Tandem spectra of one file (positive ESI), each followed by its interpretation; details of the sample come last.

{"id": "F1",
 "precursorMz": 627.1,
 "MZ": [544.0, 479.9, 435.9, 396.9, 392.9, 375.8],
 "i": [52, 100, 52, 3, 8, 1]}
Reads as inorganic or metal-containing ion. Confidence 0.65. Retention 10.4 min.

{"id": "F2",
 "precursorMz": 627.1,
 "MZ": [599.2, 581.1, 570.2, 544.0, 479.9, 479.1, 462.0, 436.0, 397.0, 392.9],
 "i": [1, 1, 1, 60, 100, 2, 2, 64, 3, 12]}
Reads as inorganic or metal-containing ion. Confidence 0.65. Retention 10.6 min.

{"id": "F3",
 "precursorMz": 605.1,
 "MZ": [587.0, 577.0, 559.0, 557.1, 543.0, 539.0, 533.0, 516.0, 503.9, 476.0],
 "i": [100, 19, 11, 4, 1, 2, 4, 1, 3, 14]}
Reads as inorganic or metal-containing ion. Confidence 0.65. Retention 11.2 min.

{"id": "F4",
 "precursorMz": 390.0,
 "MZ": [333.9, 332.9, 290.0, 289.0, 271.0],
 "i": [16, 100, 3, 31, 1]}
Reads as inorganic or metal-containing ion. Confidence 0.80. Retention 12.7 min.

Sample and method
Organism: Microcystis aeruginosa
MS platform: LCQ Classic
Project: Microcystis aeruginosa
Tags: proteomics
Accession: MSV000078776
